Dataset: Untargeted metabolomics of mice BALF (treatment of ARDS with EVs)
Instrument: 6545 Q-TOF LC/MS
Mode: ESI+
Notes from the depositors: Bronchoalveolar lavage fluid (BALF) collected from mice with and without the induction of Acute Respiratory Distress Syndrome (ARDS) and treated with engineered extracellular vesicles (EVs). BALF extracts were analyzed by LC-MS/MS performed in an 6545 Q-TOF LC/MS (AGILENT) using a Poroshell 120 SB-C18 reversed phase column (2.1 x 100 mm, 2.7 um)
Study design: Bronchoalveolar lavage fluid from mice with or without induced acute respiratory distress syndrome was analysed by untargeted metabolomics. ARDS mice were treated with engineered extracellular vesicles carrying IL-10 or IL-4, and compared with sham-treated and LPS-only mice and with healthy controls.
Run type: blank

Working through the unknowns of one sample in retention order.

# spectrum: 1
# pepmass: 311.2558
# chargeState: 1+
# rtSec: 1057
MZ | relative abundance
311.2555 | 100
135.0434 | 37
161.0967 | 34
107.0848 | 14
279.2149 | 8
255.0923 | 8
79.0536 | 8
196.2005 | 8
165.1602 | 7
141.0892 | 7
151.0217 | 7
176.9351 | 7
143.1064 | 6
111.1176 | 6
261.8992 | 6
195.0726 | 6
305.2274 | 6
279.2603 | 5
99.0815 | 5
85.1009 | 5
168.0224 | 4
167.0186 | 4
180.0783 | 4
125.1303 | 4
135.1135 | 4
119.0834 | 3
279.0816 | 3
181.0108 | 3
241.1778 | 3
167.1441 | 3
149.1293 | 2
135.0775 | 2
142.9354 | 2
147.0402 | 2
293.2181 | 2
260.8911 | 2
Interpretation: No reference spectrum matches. Formula: undetermined.

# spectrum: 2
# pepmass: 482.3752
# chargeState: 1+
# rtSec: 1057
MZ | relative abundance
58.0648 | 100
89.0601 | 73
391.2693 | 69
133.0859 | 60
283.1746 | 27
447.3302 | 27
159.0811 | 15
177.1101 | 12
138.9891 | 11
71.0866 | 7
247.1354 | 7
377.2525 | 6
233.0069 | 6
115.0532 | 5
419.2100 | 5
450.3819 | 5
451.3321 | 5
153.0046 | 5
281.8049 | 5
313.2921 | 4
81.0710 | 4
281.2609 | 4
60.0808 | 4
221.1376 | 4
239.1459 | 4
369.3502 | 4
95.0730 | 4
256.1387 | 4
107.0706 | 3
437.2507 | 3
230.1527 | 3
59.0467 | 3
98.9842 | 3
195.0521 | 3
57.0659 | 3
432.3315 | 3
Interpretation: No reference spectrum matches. Formula: undetermined.

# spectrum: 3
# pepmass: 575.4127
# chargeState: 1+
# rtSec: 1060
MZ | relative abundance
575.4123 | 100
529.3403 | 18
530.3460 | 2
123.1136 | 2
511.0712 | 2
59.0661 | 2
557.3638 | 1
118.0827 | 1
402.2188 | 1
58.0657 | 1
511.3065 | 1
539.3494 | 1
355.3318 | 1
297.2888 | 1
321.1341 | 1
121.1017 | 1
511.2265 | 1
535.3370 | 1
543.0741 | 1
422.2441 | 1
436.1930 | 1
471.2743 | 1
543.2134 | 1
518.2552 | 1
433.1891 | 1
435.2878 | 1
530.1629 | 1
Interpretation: Ion formula C29H60NaO9+; adduct and structure open. This ion alone may not settle the call.

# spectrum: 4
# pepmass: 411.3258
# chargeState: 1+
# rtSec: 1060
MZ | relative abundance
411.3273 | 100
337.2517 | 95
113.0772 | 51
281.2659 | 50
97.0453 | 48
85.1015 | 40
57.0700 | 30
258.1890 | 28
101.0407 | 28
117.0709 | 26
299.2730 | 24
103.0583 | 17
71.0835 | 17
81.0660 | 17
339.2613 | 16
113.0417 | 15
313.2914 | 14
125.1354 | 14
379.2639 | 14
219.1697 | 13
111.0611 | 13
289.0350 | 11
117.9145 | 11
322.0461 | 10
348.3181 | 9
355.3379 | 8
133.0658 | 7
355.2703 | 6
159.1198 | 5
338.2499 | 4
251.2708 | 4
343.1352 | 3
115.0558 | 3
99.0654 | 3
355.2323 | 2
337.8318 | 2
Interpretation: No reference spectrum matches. Formula: undetermined.

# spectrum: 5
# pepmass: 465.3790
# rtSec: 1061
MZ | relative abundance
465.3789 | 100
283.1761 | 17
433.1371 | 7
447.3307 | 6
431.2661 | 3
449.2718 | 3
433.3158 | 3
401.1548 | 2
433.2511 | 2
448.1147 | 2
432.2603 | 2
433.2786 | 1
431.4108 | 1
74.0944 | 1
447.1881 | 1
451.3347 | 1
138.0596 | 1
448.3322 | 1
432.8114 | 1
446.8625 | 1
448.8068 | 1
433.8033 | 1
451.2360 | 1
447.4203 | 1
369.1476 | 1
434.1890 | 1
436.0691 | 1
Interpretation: Ion formula C25H53O7+; adduct and structure open. This scan alone may not settle the call.

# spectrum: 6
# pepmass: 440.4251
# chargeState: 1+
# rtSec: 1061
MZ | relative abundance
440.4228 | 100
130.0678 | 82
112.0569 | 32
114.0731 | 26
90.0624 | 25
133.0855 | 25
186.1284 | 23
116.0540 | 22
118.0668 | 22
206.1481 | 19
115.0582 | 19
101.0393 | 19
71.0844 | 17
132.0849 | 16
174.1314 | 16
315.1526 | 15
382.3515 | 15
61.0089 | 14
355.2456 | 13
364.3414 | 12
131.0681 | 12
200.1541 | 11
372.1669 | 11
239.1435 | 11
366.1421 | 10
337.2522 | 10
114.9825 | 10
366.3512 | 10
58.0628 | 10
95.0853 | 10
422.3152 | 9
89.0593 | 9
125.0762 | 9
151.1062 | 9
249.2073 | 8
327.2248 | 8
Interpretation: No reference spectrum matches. Formula: undetermined.

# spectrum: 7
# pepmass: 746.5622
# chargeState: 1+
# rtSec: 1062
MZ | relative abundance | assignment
133.0856 | 100 | C6H13O3+
89.0594 | 89 | C4H9O2+
177.1116 | 70 | C8H17O4+
547.3264 | 29 | 
87.0430 | 27 | C4H7O2+
159.0818 | 20 | C11H11O+
115.0585 | 14 | 
91.0735 | 14 | 
371.2262 | 11 | C16H35O9+
309.1874 | 8 | C21H25O2+
221.1388 | 8 | C10H21O5+
681.9588 | 8 | 
239.1252 | 7 | 
499.6682 | 7 | 
746.5672 | 6 | precursor
415.2566 | 5 | C18H39O10+
409.3078 | 5 | C28H41O2+
554.2116 | 5 | 
201.1074 | 5 | 
69.0718 | 5 | 
643.0605 | 5 | 
263.1413 | 5 | 
371.0984 | 4 | 
441.2671 | 4 | 
136.9841 | 4 | 
389.6846 | 4 | 
240.1211 | 3 | 
282.0554 | 3 | 
682.3862 | 3 | 
449.7464 | 3 | 
355.0751 | 3 | 
567.7974 | 3 | 
64.9748 | 3 | 
695.3605 | 3 | 
560.0007 | 3 | 
548.3346 | 3 | 
Interpretation: Ion formula probably C37H80NO13+. (p = 0.58).
Candidates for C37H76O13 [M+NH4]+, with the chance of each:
  CCCCCCCCCCCCCOCCOCCOCCOCCOCCOCCOCCOCCOCCOCCOCCOCCO, p=29%
  something else, p=71%

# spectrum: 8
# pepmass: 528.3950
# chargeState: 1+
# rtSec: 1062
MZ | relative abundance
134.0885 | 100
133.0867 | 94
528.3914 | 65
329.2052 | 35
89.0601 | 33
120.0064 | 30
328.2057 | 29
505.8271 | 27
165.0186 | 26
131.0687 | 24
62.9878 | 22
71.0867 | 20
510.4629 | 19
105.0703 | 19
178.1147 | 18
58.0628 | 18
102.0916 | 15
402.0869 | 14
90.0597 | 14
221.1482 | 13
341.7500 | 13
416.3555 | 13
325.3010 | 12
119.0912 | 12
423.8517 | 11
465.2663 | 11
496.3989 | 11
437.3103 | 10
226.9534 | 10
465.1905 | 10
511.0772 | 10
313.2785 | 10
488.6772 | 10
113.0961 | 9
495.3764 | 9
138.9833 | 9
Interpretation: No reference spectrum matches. Formula: undetermined.

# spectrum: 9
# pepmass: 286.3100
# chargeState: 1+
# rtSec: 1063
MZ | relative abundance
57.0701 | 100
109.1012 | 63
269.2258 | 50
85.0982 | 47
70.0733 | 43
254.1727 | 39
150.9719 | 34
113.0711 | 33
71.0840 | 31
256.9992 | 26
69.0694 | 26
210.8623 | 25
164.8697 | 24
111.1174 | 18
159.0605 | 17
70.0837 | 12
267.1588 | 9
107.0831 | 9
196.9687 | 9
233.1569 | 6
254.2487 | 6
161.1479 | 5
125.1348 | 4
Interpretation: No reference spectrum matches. Formula: undetermined.

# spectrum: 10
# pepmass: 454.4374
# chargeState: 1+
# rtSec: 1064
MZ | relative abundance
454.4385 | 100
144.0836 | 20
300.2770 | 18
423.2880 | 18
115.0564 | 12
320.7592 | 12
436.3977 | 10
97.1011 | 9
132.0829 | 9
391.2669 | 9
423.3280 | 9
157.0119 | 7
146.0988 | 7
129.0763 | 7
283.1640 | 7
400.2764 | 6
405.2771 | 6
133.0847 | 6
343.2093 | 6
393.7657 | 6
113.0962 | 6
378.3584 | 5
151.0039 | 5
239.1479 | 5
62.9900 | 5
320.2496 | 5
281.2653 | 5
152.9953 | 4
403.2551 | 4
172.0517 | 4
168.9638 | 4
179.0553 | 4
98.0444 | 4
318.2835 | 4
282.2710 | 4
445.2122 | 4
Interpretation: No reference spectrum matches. Formula: undetermined.

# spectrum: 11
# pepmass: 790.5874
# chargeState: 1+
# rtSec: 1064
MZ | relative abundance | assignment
133.0851 | 100 | C6H13O3+
177.1118 | 63 | C8H17O4+
89.0587 | 56 | C4H9O2+
591.3597 | 24 | C26H55O14+
790.5914 | 18 | precursor
131.0679 | 18 | 
492.4180 | 17 | 
99.1184 | 14 | 
265.1577 | 12 | C19H21O+
490.3326 | 12 | 
73.0449 | 12 | 
87.0424 | 11 | 
117.0891 | 10 | 
372.2852 | 9 | 
221.1326 | 9 | C17H17+
438.3152 | 9 | 
474.3505 | 8 | 
429.0891 | 8 | 
415.2472 | 8 | C25H35O5+
405.1015 | 8 | 
774.5730 | 8 | 
355.3334 | 8 | 
656.5083 | 7 | C37H70NO8+
458.4328 | 7 | 
530.3503 | 7 | C24H52NO11+
692.3677 | 7 | 
134.0887 | 7 | 
83.0863 | 6 | C6H11+
459.2671 | 6 | 
521.0874 | 6 | 
726.3228 | 6 | 
371.0918 | 6 | 
355.0695 | 5 | 
175.0936 | 5 | 
445.1093 | 5 | 
758.6212 | 5 | 
Interpretation: Ion formula probably C39H84NO14+. This scan alone may not settle the call. (p = 0.68).
Candidates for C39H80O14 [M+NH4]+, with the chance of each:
  CCCCCCCCCCCCCOCCOCCOCCOCCOCCOCCOCCOCCOCCOCCOCCOCCOCCO, p=19%
  something else, p=81%

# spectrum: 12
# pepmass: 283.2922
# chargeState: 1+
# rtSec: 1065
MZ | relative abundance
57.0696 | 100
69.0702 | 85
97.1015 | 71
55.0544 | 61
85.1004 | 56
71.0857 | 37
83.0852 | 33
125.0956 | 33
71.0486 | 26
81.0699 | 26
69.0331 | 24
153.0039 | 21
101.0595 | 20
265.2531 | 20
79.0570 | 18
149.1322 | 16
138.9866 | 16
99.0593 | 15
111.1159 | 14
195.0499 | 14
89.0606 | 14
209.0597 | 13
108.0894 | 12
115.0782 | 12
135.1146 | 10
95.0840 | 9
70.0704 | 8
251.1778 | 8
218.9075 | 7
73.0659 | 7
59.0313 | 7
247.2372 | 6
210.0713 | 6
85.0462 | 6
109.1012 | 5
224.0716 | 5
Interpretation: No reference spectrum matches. Formula: undetermined.

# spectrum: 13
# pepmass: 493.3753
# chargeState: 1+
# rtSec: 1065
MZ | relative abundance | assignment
405.2845 | 100 | C21H41O7+ (C5H12O lost)
461.3443 | 37 | 
153.0032 | 33 | C3H5O7+
419.2992 | 22 | C22H43O7+ (C4H10O lost)
475.3614 | 20 | C26H51O7+ (H2O lost)
209.0654 | 12 | C7H13O7+
493.3715 | 10 | precursor
193.1371 | 10 | 
423.2968 | 8 | C21H43O8+ (C5H10 lost)
120.9866 | 7 | 
203.0404 | 6 | 
168.9969 | 6 | C3H5O8+
125.1356 | 6 | 
365.1447 | 5 | 
429.0867 | 5 | 
57.0685 | 5 | 
387.2839 | 5 | 
223.0793 | 5 | 
349.2966 | 5 | C19H41O5+
334.2409 | 5 | 
377.2421 | 5 | 
246.9995 | 5 | 
69.0728 | 4 | 
127.1103 | 4 | 
373.2648 | 4 | 
462.3388 | 4 | 
406.2883 | 4 | 
474.8329 | 3 | 
167.0141 | 3 | 
366.1436 | 3 | 
195.0806 | 3 | 
416.1796 | 3 | 
425.2219 | 3 | 
403.2178 | 3 | 
83.0830 | 3 | 
153.0326 | 3 | 
Interpretation: Ion formula probably C26H53O8+. (p = 0.52)

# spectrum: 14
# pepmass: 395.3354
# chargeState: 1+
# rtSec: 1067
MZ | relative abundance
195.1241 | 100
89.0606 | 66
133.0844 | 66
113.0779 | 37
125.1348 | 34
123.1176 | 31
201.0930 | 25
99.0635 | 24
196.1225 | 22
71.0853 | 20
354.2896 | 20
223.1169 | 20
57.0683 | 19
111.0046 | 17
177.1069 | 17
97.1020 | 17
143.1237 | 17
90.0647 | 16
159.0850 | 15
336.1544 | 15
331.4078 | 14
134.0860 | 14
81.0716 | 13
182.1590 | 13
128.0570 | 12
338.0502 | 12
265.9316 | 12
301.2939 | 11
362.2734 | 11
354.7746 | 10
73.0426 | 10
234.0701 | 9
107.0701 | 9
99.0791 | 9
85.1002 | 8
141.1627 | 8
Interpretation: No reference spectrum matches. Formula: undetermined.

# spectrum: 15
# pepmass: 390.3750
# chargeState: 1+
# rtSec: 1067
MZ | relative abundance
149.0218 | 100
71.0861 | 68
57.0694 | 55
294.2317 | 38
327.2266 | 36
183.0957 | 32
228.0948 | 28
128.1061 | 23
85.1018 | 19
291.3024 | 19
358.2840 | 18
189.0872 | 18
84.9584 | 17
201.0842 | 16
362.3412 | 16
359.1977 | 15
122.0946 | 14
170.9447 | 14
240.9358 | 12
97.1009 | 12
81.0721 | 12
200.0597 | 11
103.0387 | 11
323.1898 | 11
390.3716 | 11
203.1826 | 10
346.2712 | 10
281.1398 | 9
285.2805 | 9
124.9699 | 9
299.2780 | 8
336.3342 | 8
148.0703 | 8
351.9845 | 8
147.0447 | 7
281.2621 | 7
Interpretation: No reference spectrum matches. Formula: undetermined. Neutral losses: C2H4 to 362.3412.
